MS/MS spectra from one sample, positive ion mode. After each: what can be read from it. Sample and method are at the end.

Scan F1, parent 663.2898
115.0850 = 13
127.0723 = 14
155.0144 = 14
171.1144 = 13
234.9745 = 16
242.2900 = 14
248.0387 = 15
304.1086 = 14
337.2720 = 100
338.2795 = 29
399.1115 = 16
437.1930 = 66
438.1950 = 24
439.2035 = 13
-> No confident match or formula. It comes off at 369 s.

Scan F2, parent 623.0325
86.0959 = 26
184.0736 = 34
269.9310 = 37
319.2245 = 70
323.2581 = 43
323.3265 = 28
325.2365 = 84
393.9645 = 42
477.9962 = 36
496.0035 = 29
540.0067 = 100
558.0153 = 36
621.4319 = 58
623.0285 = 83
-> Low-mass fragments fit 86.0959 C5H12N+. It comes off at 455 s.

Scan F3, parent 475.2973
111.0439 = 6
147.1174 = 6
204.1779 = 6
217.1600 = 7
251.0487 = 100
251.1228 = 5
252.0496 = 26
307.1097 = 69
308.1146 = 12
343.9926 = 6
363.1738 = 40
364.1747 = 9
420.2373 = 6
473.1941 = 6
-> Tentative composition C28H44O4P+. It comes off at 495 s.

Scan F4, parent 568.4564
81.0705 = 6 [C6H9+]
102.0901 = 27 [C5H12NO+]
123.1175 = 16 [C9H15+]
162.1369 = 6
179.1266 = 6 [C8H19O4+]
264.2767 = 8
265.2671 = 6
302.1878 = 6
311.2967 = 30 [C20H39O2+]
357.9118 = 6
368.3525 = 100 [C23H46NO2+]
369.3556 = 31
394.3654 = 8 [C25H48NO2+]
568.4546 = 35 [precursor]
-> Ion C33H62NO6+, likely [M+H]+ of C33H61NO6; structure open. Confidence 0.81. It comes off at 512 s.
Chance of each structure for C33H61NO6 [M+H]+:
- CCCCCCCCCCCCCCCCCC(=O)OCCN1C(C)(C)CC(OC(=O)CCC(=O)O)CC1(C)C (in silico) (0.22)
- something else (0.78)

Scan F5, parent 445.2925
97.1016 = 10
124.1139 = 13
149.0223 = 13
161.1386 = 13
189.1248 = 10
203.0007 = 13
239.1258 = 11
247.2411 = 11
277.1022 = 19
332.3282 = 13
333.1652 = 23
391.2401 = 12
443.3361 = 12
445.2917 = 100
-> Tentative composition C25H42NaO5+. This ion alone may not settle the call. It comes off at 539 s.

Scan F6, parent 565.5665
264.2656 = 9
281.2934 = 20 [C18H37N2+]
282.2795 = 84 [C18H36NO+]
283.2801 = 16
284.2860 = 6
299.3080 = 11 [C18H39N2O+]
309.3274 = 12 [C20H41N2+]
310.3098 = 100 [C20H40NO+]
311.3123 = 21
327.3380 = 18 [C20H43N2O+]
328.3394 = 7
425.3917 = 5
565.5641 = 6 [precursor]
-> [M+H]+ of C36H72N2O2; probably N-[2-(hexadecanoylamino)ethyl]octadecanamide, CCCCCCCCCCCCCCCCCC(=O)NCCNC(=O)CCCCCCCCCCCCCCC or a near isomer. Confidence 0.75. It comes off at 619 s.
Chance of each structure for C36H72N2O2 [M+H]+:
- N-[2-(hexadecanoylamino)ethyl]octadecanamide, CCCCCCCCCCCCCCCCCC(=O)NCCNC(=O)CCCCCCCCCCCCCCC (0.75)
- something else (0.25)

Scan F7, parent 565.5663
264.2687 = 9 [C18H34N+]
265.2654 = 5 [C17H33N2+]
281.2944 = 25 [C18H37N2+]
282.2791 = 100 [C18H36NO+]
283.2827 = 28
299.3043 = 18 [C18H39N2O+]
300.3074 = 7
309.3254 = 24 [C20H41N2+]
310.3105 = 90 [C20H40NO+]
311.3143 = 20
327.3372 = 21 [C20H43N2O+]
328.3427 = 7
363.1772 = 6
425.3973 = 5
-> [M+H]+ of C36H72N2O2; probably N-[2-(hexadecanoylamino)ethyl]octadecanamide, CCCCCCCCCCCCCCCCCC(=O)NCCNC(=O)CCCCCCCCCCCCCCC or a near isomer. Confidence 0.71. It comes off at 621 s.
Chance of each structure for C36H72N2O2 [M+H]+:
- N-[2-(hexadecanoylamino)ethyl]octadecanamide, CCCCCCCCCCCCCCCCCC(=O)NCCNC(=O)CCCCCCCCCCCCCCC (0.71)
- something else (0.29)

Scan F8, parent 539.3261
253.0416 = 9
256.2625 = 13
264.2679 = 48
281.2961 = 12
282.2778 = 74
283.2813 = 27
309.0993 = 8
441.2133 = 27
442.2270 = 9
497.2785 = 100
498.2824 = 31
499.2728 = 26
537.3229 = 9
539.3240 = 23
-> Tentative composition C31H49NaO4P+. This ion alone may not settle the call. Much of the strong signal is not assigned to this ion. It comes off at 622 s.

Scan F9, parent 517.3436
121.1051 = 9
250.1425 = 16
251.0482 = 43
252.0508 = 26
307.1093 = 97 [C16H20O4P+]
308.1113 = 22
363.1723 = 100 [C20H28O4P+]
364.1752 = 17
365.1650 = 11
419.2345 = 22 [C24H36O4P+ loss of C7H14]
420.2393 = 12
515.3525 = 37
515.5260 = 14
517.3382 = 10 [precursor]
-> Ion C31H50O4P+, likely [M+H]+ of C31H49O4P; structure open. Confidence 0.89. It comes off at 622 s.
Chance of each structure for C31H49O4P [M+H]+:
- CC(C)OP(=O)(Oc1ccc(C(C)(C)C)cc1C(C)(C)C)Oc1ccc(C(C)(C)C)cc1C(C)(C)C (in silico) (0.14)
- CCCOP(=O)(Oc1ccc(C(C)(C)C)cc1C(C)(C)C)Oc1ccc(C(C)(C)C)cc1C(C)(C)C (in silico) (0.06)
- something else (0.80)

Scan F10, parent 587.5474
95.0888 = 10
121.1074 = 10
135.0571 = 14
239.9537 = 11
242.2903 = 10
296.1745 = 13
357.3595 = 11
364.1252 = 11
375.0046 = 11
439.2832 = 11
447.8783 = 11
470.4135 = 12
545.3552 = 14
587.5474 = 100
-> Tentative composition C36H72N2NaO2+. This ion alone may not settle the call. It comes off at 681 s.

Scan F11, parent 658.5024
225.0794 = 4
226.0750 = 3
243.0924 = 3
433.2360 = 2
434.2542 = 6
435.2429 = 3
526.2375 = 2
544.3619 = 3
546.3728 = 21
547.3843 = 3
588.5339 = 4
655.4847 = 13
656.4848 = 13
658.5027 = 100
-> Tentative composition C38H69NNaO6+. This ion alone may not settle the call. It comes off at 686 s.

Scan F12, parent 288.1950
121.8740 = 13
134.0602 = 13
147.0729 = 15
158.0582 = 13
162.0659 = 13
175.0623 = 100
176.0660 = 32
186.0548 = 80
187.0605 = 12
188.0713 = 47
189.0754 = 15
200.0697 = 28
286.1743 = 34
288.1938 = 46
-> Tentative composition C18H26NO2+. Much of the strong signal is not assigned to this ion. It comes off at 709 s.

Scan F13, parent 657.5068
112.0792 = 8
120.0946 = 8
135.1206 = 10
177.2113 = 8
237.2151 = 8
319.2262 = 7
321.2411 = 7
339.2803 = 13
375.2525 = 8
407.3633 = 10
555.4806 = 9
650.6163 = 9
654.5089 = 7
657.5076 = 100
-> Tentative composition C39H70NaO6+. This scan alone may not settle the call. It comes off at 712 s.

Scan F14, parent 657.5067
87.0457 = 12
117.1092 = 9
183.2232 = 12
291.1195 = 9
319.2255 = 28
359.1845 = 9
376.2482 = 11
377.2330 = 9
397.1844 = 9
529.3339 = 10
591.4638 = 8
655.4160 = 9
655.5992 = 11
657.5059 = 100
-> Tentative composition C39H70NaO6+. This scan alone may not settle the call. It comes off at 717 s.

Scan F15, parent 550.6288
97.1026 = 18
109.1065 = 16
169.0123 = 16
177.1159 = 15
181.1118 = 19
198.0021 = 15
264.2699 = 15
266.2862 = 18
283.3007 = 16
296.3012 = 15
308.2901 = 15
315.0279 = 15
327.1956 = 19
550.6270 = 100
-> Tentative composition C38H80N+. Much of the strong signal is not assigned to this ion. It comes off at 723 s.

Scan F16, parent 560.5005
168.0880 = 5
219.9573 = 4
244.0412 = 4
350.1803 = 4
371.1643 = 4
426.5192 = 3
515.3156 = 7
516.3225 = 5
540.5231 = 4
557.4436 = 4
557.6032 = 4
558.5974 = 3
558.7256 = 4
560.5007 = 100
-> Ion formula C34H67NNaO3+; adduct and structure open. This ion alone may not settle the call. It comes off at 752 s.

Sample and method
Species named by the depositors: Homo sapiens
Acquired on: maXis
Study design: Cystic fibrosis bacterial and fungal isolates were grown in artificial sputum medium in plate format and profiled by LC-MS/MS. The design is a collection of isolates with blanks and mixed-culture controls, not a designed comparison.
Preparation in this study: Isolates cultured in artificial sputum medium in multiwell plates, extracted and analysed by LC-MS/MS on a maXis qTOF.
Medium: artificial sputum medium
Material: culture
Project: CF Strains ASM Media
